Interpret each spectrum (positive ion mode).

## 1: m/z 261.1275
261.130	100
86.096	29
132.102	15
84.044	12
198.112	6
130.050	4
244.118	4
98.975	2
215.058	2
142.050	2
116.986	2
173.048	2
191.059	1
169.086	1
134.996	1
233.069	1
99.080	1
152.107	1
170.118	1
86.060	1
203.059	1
Small ions: 142.050 C6H8NO3+, 132.102 C6H14NO2+, 130.050 C5H8NO3+, 86.096 C5H12N+, 84.044 C4H6NO+. Often a marker: 86.096 (leucine or isoleucine immonium), 84.044 (glutamate or glutamine fragment); isomers are possible. Ranked ion formulas (unconfirmed): C11H21N2O3S+, score 0.10. Observed at 1.0 min.

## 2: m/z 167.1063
149.060	100
167.106	94 <C10H15O2+ (precursor)>
109.065	91 <C7H9O+>
150.091	78
107.085	65 <C8H11+>
149.096	55 <C10H13O+>
108.044	51
139.039	50
125.096	45 <C8H13O+>
125.060	40 <C7H9O2+>
121.065	34 <C8H9O+>
149.023	34
93.070	34 <C7H9+>
81.070	33 <C6H9+>
121.101	28 <C9H13+>
123.080	24 <C8H11O+>
97.065	22 <C6H9O+>
79.054	21 <C6H7+>
131.086	20 <C10H11+>
91.054	19 <C7H7+>
139.075	17 <C8H11O2+>
97.028	16 <C5H5O2+>
97.101	16 <C7H13+>
84.960	16
95.049	15 <C6H7O+>
111.044	15 <C6H7O2+>
95.085	14 <C7H11+>
111.080	10 <C7H11O+>
Ion C10H15O2+, likely [M+H]+ of C10H14O2; structure open. Observed at 1.1 min.

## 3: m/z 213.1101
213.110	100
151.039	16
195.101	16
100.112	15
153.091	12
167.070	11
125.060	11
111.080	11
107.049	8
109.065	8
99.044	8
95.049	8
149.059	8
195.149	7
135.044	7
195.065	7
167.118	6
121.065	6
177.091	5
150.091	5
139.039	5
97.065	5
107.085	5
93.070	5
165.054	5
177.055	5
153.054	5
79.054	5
Best ion formula, uncertain: C9H18NaO4+. This scan alone may not settle the call. Observed at 1.1 min.

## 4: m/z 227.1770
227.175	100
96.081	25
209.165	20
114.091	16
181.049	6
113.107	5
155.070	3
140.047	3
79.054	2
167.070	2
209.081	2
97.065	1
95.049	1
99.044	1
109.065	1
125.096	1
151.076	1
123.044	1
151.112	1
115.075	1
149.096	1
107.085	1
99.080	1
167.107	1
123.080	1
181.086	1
The ion at 114.091 would be the monomer if this is a proton-bound dimer. Small ions: 114.091 C6H12NO+, 113.107 C6H13N2+, 97.065 C6H9O+, 96.081 C6H10N+, 95.049 C6H7O+, 79.054 C6H7+. Observed at 1.1 min.

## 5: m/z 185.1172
97.065	100 <C6H9O+>
153.055	89
125.060	53 <C7H9O2+>
111.080	53 <C7H11O+>
167.070	44
95.049	39 <C6H7O+>
139.075	28 <C8H11O2+>
154.062	27
99.044	27 <C5H7O2+>
167.107	24 <C10H15O2+>
113.060	24 <C6H9O2+>
125.096	22 <C8H13O+>
141.054	22 <C7H9O3+>
95.085	17 <C7H11+>
123.080	17 <C8H11O+>
185.117	16 <C10H17O3+ (precursor)>
84.960	14
139.112	14 <C9H15O+>
107.085	13 <C8H11+>
123.044	12 <C7H7O2+>
157.049	11
121.064	10 <C8H9O+>
81.070	9 <C6H9+>
79.054	9 <C6H7+>
109.065	9 <C7H9O+>
93.070	9 <C7H9+>
121.101	9 <C9H13+>
101.059	8 <C5H9O2+>
Ion C10H17O3+, likely [M+H]+ of C10H16O3; structure open. Observed at 1.1 min.

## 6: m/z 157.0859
99.044	100 <C5H7O2+>
97.065	47 <C6H9O+>
157.086	45 <C8H13O3+ (precursor)>
111.080	32 <C7H11O+>
93.070	27 <C7H9+>
139.075	25 <C8H11O2+>
83.049	6 <C5H7O+>
115.075	5 <C6H11O2+>
111.044	5 <C6H7O2+>
95.085	4 <C7H11+>
115.964	4
97.028	3
91.054	3
79.054	2
95.049	2
85.029	2
121.065	2
The ion is C8H13O3+. This scan alone may not settle the call. Observed at 1.1 min.

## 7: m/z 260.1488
86.060	100 <C4H8NO+>
143.107	100 <C8H15O2+>
125.096	28 <C8H13O+>
242.175	14
207.138	12
224.165	11
107.085	9 <C8H11+>
114.055	7 <C5H8NO2+>
242.093	5
160.060	5 <C6H10NO4+>
184.133	4 <C10H18NO2+>
166.123	4 <C10H16NO+>
94.065	4 <C6H8N+>
138.091	4
109.064	4
96.081	4
99.081	4
168.998	3
Best ion formula, uncertain: C12H22NO5+. Observed at 1.2 min.

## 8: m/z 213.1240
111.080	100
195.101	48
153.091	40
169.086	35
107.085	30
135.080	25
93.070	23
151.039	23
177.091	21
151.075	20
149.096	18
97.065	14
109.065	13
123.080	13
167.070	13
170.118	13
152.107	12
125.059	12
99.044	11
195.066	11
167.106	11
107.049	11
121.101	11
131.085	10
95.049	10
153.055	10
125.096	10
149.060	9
Neutral losses: HNCO to 170.118. Small ions: 170.118 C9H16NO2+, 153.055 C8H9O3+, 152.107 C9H14NO+, 149.096 C10H13O+, 131.085 C10H11+, 125.096 C8H13O+, 125.059 C7H9O2+, 123.080 C8H11O+, 121.101 C9H13+, 111.080 C7H11O+, 109.065 C7H9O+, 107.085 C8H11+, 107.049 C7H7O+, 99.044 C5H7O2+, 97.065 C6H9O+, 95.049 C6H7O+, 93.070 C7H9+. Observed at 1.2 min.

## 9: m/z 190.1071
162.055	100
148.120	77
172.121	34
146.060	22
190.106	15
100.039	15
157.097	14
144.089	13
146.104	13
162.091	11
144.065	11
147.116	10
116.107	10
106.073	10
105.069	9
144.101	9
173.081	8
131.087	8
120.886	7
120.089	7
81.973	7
Best ion formula, uncertain: C8H16NO4+. This scan alone may not settle the call. Observed at 1.2 min.

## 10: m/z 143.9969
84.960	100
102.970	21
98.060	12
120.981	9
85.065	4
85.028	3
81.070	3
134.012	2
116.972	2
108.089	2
Reads as inorganic or metal-containing ion. Observed at 1.3 min.

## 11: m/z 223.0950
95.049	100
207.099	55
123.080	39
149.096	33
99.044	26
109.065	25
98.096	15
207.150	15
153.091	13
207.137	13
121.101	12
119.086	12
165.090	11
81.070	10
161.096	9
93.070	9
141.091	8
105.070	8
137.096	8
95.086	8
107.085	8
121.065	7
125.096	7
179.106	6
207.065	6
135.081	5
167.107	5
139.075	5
Small ions: 167.107 C10H15O2+, 153.091 C9H13O2+, 149.096 C10H13O+, 141.091 C8H13O2+, 137.096 C9H13O+, 135.081 C9H11O+, 125.096 C8H13O+, 123.080 C8H11O+, 121.101 C9H13+, 121.065 C8H9O+, 119.086 C9H11+, 109.065 C7H9O+, 107.085 C8H11+, 105.070 C8H9+, 99.044 C5H7O2+, 95.086 C7H11+, 95.049 C6H7O+, 93.070 C7H9+, 81.070 C6H9+. Observed at 1.4 min.

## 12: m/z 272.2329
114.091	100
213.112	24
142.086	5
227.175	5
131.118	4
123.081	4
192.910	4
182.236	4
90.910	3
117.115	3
Small ions: 114.091 C6H12NO+. Ranked ion formulas (unconfirmed): C14H30N3O2+, score 0.25. Observed at 1.4 min.

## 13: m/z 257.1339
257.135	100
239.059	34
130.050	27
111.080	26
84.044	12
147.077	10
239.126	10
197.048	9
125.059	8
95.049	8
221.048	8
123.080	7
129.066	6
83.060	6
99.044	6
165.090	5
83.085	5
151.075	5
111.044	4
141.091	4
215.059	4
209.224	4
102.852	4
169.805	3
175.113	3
Small ions: 83.085 C6H11+. Observed at 1.5 min.

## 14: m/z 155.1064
99.044	100 <C5H7O2+>
155.106	49 <C9H15O2+ (precursor)>
97.065	36 <C6H9O+>
113.964	33
95.085	18 <C7H11+>
131.974	15
137.096	13 <C9H13O+>
95.049	12 <C6H7O+>
109.101	10 <C8H13+>
93.070	10 <C7H9+>
109.065	8 <C7H9O+>
90.948	6
85.065	6 <C5H9O+>
81.070	4
111.080	4
141.038	3
119.086	2
79.054	2
127.039	2
137.060	2
Ion C9H15O2+, likely [M+H]+ of C9H14O2; structure open. Observed at 1.5 min.

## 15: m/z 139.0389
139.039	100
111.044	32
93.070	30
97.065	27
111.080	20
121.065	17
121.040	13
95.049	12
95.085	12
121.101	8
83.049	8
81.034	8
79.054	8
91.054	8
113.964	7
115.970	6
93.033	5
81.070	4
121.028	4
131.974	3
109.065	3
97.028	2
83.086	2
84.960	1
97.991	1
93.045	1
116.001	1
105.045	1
The ion is C7H7O3+. Observed at 1.5 min.

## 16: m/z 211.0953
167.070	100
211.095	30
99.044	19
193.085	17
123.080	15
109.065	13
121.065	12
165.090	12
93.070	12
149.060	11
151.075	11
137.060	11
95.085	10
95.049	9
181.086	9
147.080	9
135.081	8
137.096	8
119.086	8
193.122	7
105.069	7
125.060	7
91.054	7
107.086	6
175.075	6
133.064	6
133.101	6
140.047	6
Neutral losses: H2O to 193.085, CH2O2 to 165.090, C2H4O2 to 151.075. Small ions: 137.096 C9H13O+, 137.060 C8H9O2+, 135.081 C9H11O+, 133.101 C10H13+, 125.060 C7H9O2+, 123.080 C8H11O+, 121.065 C8H9O+, 119.086 C9H11+, 109.065 C7H9O+, 107.086 C8H11+, 105.069 C8H9+, 99.044 C5H7O2+, 95.085 C7H11+, 95.049 C6H7O+, 93.070 C7H9+, 91.054 C7H7+. Observed at 1.5 min.

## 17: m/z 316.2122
216.123	100 <C10H18NO4+>
316.212	91 <C16H30NO5+ (precursor)>
159.065	30 <C7H11O4+>
176.091	23 <C7H14NO4+>
99.044	8 <C5H7O2+>
102.091	7 <C5H12NO+>
115.039	7 <C5H7O3+>
85.065	7 <C5H9O+>
84.081	6 <C5H10N+>
123.117	4
87.044	3
144.065	3
184.169	3
260.149	2
81.070	2
[M+H]+ of C16H29NO5; best candidate, uncertain: COC(=O)CCC(=O)OCCN1C(C)(C)CC(O)CC1(C)C. Observed at 1.5 min.
Ranked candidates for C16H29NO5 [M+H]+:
  COC(=O)CCC(=O)OCCN1C(C)(C)CC(O)CC1(C)C, p=66%
  C=C(CC(=O)OC)OOCCN1C(C)(C)CC(O)CC1(C)C, p=6%
  COC(=O)CCC(=O)OCCN1C(C)(C)CCC(O)C1(C)C, p=3%
  none of these, p=25%

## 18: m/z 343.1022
181.049	100 <C9H9O4+>
81.034	14 <C5H5O+>
325.091	12 <C15H17O8+>
140.047	9
155.070	6 <C8H11O3+>
109.028	6 <C6H5O2+>
85.028	4 <C4H5O2+>
171.065	4
199.059	3
123.044	2
Tentatively COc1cc(C(=O)OCC2OC(O)C(O)C(O)C2O)cc(OC)c1O or a related isomer (C15H20O10, [M+H-H2O]+). Likely class: Tannins. Observed at 1.5 min.
Ranked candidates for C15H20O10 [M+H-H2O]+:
  COc1cc(C(=O)OCC2OC(O)C(O)C(O)C2O)cc(OC)c1O, p=59%
  Benzoic acid + 1O, 2MeO, O-Hex, COc1cc(C(=O)OC2OC(CO)C(O)C(O)C2O)cc(OC)c1O, p=5%
  none of these, p=36%

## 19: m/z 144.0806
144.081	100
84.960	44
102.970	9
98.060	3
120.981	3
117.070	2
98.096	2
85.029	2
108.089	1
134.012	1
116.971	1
Best ion formula, uncertain: C10H10N+. Observed at 1.6 min.

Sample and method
Species named by the depositors: Homo sapiens
MS platform: Q Exactive
Preparation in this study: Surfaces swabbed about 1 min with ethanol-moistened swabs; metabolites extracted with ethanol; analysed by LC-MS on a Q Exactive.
Material: surface swab
Setting: house
Extract: ethanol
Title: Homechem LCMS data
MassIVE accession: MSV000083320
